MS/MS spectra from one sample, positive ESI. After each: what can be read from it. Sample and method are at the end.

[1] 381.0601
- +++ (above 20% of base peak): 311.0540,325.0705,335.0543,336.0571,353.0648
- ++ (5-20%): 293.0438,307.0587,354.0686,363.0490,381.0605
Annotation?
Mass differences fit C2H2O3 to 307.0587. Tentative formulas, best first: C15H18NaO8S+ (83% of fragment height). It comes off at 3.8 min.

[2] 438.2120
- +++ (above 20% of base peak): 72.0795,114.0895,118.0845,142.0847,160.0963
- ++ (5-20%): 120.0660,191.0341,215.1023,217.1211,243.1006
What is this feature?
By mass alone: 118.0845 C5H12NO2+, 72.0795 C4H10N+. It comes off at 3.8 min.

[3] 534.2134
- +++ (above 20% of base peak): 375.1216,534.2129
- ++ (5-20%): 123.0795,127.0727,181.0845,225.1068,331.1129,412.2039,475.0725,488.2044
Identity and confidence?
Mass differences fit CH2O2 to 488.2044. By mass alone: 123.0795 C8H11O+. It comes off at 3.8 min.

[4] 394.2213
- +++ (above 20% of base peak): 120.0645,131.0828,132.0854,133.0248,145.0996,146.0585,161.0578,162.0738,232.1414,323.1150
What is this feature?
C21H32NO6+; most likely C21H31NO6 as [M+H]+. No structure assigned. It comes off at 3.8 min.

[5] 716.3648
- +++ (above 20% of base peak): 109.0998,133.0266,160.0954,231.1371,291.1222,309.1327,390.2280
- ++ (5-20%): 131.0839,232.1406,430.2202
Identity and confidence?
By mass alone: 160.0954 C7H14NO3+, 131.0839 C10H11+, 109.0998 C8H13+. It comes off at 3.8 min.

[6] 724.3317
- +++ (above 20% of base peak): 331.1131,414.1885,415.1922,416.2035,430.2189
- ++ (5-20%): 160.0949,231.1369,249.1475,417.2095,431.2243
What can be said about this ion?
Unassigned. It comes off at 3.9 min.

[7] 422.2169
- +++ (above 20% of base peak): 72.0803 [C4H10N+],114.0899 [C6H12NO+],118.0850 [C5H12NO2+],160.0948 [C7H14NO3+],217.1207 [C14H17O2+],231.1358 [C15H19O2+],245.1164
- ++ (5-20%): 131.0842 [C10H11+],142.0843 [C7H12NO2+],199.1095 [C14H15O+]
Which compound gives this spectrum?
C22H32NO7+; most likely C22H31NO7 as [M+H]+. No structure assigned. Estimated probability 0.84. It comes off at 3.9 min.

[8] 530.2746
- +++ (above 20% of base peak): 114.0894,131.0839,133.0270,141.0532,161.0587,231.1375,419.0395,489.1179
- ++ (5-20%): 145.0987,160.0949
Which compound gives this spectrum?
By mass alone: 141.0532 C7H9O3+, 131.0839 C10H11+. It comes off at 4.0 min.

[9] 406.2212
- +++ (above 20% of base peak): 114.0894 [C6H12NO+],131.0833 [C10H11+],133.0273 [C8H5O2+],142.0837,143.0839 [C11H11+],145.0995 [C11H13+],161.0570,201.1243,229.1205 [C15H17O2+],231.1360 [C15H19O2+]
Identity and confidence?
C22H32NO6+; most likely C22H31NO6 as [M+H]+. No structure assigned. Estimated probability 0.85. It comes off at 4.0 min.

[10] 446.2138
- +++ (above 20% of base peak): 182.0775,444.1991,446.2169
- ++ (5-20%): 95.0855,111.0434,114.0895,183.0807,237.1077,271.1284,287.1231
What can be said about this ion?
By mass alone: 111.0434 C6H7O2+. It comes off at 4.0 min.

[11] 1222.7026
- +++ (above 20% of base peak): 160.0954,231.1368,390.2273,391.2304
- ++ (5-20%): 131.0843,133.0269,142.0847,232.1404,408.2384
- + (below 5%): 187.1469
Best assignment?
By mass alone: 160.0954 C7H14NO3+, 131.0843 C10H11+. It comes off at 4.1 min.

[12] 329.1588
- +++ (above 20% of base peak): 119.0845 [C9H11+],145.0117 [C5H5O5+],147.0803,153.0530 [C8H9O3+],163.0738 [C10H11O2+],167.0691 [C9H11O3+],207.1368 [C13H19O2+],221.1522 [C14H21O2+],237.1479,249.1488
What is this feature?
C16H25O7+; most likely C16H24O7 as [M+H]+. No structure assigned. Estimated probability 0.88. It comes off at 4.2 min.
Ranked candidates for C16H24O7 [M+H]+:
- 4-dec-9-enyl-3-hydroxy-5-oxooxolane-2,3-dicarboxylic acid, C=CCCCCCCCCC1C(=O)OC(C(=O)O)C1(O)C(=O)O, p=0.08
- 2-hydroxytrideca-4,11-diene-1,2,3-tricarboxylic acid, CC=CCCCCCC=CC(C(=O)O)C(O)(CC(=O)O)C(=O)O, p=0.05
- other, p=0.87

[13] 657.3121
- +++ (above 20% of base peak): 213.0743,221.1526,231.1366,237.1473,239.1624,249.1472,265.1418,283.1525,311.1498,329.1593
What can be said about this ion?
No annotation. It comes off at 4.2 min.

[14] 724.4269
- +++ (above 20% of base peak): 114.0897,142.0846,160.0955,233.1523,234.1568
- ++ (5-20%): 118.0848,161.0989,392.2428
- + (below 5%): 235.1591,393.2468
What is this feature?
By mass alone: 160.0955 C7H14NO3+, 118.0848 C5H12NO2+. It comes off at 4.3 min.

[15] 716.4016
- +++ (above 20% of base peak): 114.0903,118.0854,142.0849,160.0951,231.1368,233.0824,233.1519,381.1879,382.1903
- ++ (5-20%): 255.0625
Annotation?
By mass alone: 142.0849 C7H12NO2+, 118.0854 C5H12NO2+, 114.0903 C6H12NO+. It comes off at 4.4 min.

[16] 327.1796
- +++ (above 20% of base peak): 105.0687 [C8H9+],119.0843 [C9H11+],133.1009,157.0992 [C12H13+],161.0574 [C10H9O2+],175.1468 [C13H19+],189.0899,217.1572 [C15H21O+],235.1689,245.1539
Best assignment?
C17H27O6+; most likely C17H26O6 as [M+H]+. No structure assigned. Estimated probability 0.83. It comes off at 4.4 min.
Ranked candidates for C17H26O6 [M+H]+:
- 2-(1-carboxyundec-10-enyl)-5-oxooxolane-2-carboxylic acid, C=CCCCCCCCCC(C(=O)O)C1(C(=O)O)CCC(=O)O1, p=0.29
- CCCCCCC1C=CC(C(C)C(=O)O)C(C(=O)O)C1C(=O)O, p=0.04
- CCCCCCC1C=CC(CCC(=O)O)C(C(=O)O)C1C(=O)O, p=0.03
- other, p=0.64

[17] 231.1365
- +++ (above 20% of base peak): 91.0528 [C7H7+],103.0530 [C8H7+],105.0684 [C8H9+],117.0685 [C9H9+],129.0674,131.0477 [C9H7O+],131.0828,133.0263 [C8H5O2+],160.0513 [C10H8O2+•],161.0578 [C10H9O2+]
Best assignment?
Ion formula probably C15H19O2+. Estimated probability 0.76. It comes off at 4.4 min.

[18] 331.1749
- +++ (above 20% of base peak): 79.0529 [C6H7+],93.0683 [C7H9+],97.0631 [C6H9O+],101.0216 [C4H5O3+],107.0844 [C8H11+],113.0213 [C5H5O3+],121.0994 [C9H13+],165.0900 [C10H13O2+],175.1454,249.1501
What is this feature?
Ion formula probably C16H27O7+. Estimated probability 0.70. It comes off at 4.5 min.

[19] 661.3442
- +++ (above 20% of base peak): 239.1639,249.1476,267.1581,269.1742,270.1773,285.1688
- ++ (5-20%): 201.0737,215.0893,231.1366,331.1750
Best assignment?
No annotation. It comes off at 4.5 min.

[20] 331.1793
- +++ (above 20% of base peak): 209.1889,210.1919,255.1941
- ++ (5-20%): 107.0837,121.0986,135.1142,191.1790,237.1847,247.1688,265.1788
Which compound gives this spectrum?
By mass alone: 107.0837 C8H11+. It comes off at 4.6 min.

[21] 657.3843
- +++ (above 20% of base peak): 209.1889 [C14H25O+],237.1835 [C15H25O2+],255.1941 [C15H27O3+],265.1790,283.1895
- ++ (5-20%): 210.1919,247.1684,256.1981,293.1738,311.1849
Best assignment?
Ion formula probably C34H57O12+. This scan alone may not settle the call. Estimated probability 0.89. It comes off at 4.6 min.
Ranked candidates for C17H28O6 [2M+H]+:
- CCCCCCCCCCC(C(=O)O)C1(C(=O)O)CCC(=O)O1, p=0.30
- 2,16-dioxoheptadecanedioic acid, O=C(O)C(=O)CCCCCCCCCCCCCC(=O)C(=O)O, p=0.04
- other, p=0.66

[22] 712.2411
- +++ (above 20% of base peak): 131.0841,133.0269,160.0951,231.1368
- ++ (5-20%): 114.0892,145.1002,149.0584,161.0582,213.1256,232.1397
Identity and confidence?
By mass alone: 145.1002 C11H13+, 131.0841 C10H11+. It comes off at 4.7 min.

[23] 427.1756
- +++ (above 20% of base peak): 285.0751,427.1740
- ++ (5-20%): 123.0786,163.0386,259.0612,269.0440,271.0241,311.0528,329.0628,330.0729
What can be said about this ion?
Not annotated. It comes off at 4.8 min.

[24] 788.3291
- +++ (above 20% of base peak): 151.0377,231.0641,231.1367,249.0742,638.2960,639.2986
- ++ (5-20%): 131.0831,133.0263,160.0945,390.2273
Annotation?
No annotation. It comes off at 4.8 min.

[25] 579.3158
- +++ (above 20% of base peak): 131.0840 [C10H11+],133.0267 [C8H5O2+],231.1367 [C15H19O2+],232.1387,249.1467 [C15H21O3+]
- ++ (5-20%): 114.0884,145.1002 [C11H13+],161.0586 [C10H9O2+],175.0728 [C11H11O2+],187.1472 [C14H19+]
What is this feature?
Ion formula probably C31H47O10+. Estimated probability 0.51. It comes off at 4.8 min.

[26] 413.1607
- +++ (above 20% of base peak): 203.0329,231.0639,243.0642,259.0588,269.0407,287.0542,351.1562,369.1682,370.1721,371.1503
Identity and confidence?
Mass differences fit CO2 to 369.1682. It comes off at 4.9 min.

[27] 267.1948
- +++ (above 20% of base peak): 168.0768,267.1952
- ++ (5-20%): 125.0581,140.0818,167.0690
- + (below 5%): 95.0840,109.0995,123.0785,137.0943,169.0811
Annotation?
Tentative formulas, best first: C16H27O3+ (89% of fragment height). Under C16H27O3+: peaks explained: 167.0690 C9H11O3+, 137.0943 C9H13O+, 125.0581 C7H9O2+, 123.0785 C8H11O+, 109.0995 C8H13+, 95.0840 C7H11+. It comes off at 4.9 min.

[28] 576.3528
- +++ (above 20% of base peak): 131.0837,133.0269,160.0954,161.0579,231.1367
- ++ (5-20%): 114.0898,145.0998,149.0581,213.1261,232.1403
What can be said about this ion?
By mass alone: 160.0954 C7H14NO3+, 145.0998 C11H13+, 131.0837 C10H11+. It comes off at 5.0 min.

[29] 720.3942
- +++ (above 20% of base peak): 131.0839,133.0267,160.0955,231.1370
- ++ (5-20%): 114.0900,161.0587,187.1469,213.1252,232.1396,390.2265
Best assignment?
By mass alone: 160.0955 C7H14NO3+, 131.0839 C10H11+. It comes off at 5.0 min.

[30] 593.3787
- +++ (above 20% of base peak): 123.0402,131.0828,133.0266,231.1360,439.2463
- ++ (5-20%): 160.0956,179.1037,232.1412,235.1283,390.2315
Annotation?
By mass alone: 160.0956 C7H14NO3+. It comes off at 5.0 min.

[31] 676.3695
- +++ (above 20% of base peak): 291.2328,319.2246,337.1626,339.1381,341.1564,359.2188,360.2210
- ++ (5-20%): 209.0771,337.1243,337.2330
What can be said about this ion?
Unknown. It comes off at 5.0 min.

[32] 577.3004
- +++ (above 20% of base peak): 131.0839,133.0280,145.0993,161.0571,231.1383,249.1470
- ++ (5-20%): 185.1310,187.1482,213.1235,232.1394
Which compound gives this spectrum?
By mass alone: 145.0993 C11H13+, 131.0839 C10H11+. It comes off at 5.2 min.

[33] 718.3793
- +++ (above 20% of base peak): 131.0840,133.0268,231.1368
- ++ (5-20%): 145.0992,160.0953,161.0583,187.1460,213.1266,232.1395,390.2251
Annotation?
By mass alone: 160.0953 C7H14NO3+, 145.0992 C11H13+, 131.0840 C10H11+. It comes off at 5.2 min.

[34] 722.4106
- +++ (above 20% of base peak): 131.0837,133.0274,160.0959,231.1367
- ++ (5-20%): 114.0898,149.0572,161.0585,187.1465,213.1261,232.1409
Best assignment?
By mass alone: 160.0959 C7H14NO3+, 131.0837 C10H11+. It comes off at 5.2 min.

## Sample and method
Organism: Tausonia pullulans
Instrument: impact HD
Preparation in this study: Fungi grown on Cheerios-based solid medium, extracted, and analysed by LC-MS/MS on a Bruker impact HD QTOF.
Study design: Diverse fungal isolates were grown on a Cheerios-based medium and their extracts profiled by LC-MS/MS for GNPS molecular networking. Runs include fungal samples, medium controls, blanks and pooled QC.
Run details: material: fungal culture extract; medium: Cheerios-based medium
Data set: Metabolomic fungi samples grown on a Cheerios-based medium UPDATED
Keywords: Metabolomic, fungi, Microbes, Cheerios
